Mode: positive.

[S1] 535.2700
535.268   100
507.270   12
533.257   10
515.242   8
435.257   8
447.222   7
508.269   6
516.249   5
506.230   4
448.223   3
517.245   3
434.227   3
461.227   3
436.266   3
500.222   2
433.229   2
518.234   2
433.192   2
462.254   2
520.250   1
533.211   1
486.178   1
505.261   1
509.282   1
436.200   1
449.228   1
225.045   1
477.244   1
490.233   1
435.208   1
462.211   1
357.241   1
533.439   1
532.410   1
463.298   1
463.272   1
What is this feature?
Losses from the precursor: CH2O to 505.261. Formula: undetermined. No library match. Observed at 7.8 min.

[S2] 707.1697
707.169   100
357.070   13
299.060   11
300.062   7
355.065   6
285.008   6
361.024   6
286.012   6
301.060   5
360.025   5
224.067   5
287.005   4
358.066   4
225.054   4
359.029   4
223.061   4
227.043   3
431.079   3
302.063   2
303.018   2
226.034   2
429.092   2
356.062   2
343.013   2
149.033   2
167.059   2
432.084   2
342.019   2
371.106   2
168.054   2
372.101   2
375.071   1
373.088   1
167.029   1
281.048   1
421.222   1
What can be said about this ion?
Tentative formulas, best first: C30H35N4O12S2+, score 0.09. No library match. Observed at 8.7 min.

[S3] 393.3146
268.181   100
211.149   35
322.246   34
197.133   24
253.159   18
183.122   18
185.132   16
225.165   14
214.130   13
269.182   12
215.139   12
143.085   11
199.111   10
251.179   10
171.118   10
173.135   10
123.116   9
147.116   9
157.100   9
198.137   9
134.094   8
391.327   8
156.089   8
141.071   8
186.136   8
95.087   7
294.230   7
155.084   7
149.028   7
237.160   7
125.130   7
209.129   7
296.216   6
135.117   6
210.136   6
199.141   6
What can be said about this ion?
Low-mass fragments fit 135.117 C10H15+, 123.116 C9H15+. Formula: undetermined. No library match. Observed at 9.0 min.

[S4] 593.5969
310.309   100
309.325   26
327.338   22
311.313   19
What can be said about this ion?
Best ion formula, uncertain: C38H77N2O2+. A better scan would help confirm this. Observed at 9.6 min.

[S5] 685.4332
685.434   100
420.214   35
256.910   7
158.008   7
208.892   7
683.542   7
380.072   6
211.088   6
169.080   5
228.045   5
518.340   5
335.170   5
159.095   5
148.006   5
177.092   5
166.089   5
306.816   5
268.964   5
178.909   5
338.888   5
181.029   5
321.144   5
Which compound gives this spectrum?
Best ion formula, uncertain: C42H63NaO4P+. Another ion of the same compound would help confirm this. Observed at 10.2 min.

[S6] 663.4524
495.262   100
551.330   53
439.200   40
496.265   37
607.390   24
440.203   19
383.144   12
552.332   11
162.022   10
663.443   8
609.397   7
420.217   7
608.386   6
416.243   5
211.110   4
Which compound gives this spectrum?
Best ion formula, uncertain: C42H64O4P+. A better scan would help confirm this. Observed at 10.3 min.

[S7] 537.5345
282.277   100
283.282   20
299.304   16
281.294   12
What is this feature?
The ion is C34H69N2O2+. A better scan would help confirm this. Observed at 10.4 min.

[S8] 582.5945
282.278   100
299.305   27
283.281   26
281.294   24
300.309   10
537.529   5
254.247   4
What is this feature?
Best ion formula, uncertain: C36H76N3O2+. Observed at 10.5 min.

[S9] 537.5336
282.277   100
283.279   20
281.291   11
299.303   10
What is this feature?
Best ion formula, uncertain: C34H69N2O2+. A better scan would help confirm this. Observed at 10.5 min.

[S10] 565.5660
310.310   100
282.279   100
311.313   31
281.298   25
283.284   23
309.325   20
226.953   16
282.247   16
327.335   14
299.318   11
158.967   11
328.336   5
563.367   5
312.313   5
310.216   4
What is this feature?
Likely N-[2-(hexadecanoylamino)ethyl]octadecanamide, CCCCCCCCCCCCCCCCCC(=O)NCCNC(=O)CCCCCCCCCCCCCCC or a close isomer (C36H72N2O2, [M+H]+). Likely class: Fatty Acyls. A better scan would help confirm this. Observed at 11.5 min.
Annotated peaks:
  310.310 = C20H40NO+
  282.279 = C18H36NO+
Possible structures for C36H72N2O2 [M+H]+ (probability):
  N-[2-(hexadecanoylamino)ethyl]octadecanamide, CCCCCCCCCCCCCCCCCC(=O)NCCNC(=O)CCCCCCCCCCCCCCC, p=0.74
  something else, p=0.26

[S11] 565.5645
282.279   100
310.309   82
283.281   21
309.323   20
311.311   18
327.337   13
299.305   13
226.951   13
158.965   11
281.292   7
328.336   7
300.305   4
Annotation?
The ion is C36H73N2O2+. A better scan would help confirm this. Observed at 11.5 min.

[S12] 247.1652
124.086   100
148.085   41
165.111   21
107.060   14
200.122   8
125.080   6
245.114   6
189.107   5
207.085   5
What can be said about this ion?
Best ion formula, uncertain: C11H23N2O4+. A better scan would help confirm this. Some main peaks are unassigned, so the spectrum may be mixed. Observed at 12.2 min.

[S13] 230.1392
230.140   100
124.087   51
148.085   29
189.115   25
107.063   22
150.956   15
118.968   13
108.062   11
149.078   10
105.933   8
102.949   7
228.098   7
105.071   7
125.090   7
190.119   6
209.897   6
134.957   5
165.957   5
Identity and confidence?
Best ion formula, uncertain: C12H16N5+. A better scan would help confirm this. Observed at 12.4 min.

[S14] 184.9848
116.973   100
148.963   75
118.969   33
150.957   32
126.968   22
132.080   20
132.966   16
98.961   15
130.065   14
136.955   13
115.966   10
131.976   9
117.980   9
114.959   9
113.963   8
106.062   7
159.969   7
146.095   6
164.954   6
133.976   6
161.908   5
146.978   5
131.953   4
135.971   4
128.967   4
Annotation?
Reads as inorganic or metal-containing ion. Observed at 12.4 min.

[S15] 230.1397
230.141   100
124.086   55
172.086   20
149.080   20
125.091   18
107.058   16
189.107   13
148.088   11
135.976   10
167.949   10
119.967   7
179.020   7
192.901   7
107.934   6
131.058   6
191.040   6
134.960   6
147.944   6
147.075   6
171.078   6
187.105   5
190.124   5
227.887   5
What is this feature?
The ion is C12H16N5+. A better scan would help confirm this. Observed at 12.5 min.

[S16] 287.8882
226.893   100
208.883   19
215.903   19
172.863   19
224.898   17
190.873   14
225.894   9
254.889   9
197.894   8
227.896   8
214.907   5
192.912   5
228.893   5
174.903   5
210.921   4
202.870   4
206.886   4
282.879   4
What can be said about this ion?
Reads as inorganic or metal-containing ion. Observed at 12.7 min.

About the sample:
Source given for the study: Coral
Acquired on: Q Exactive
Study: Coral Organelles
Tags: Coral, non-targted metabolomics
Repository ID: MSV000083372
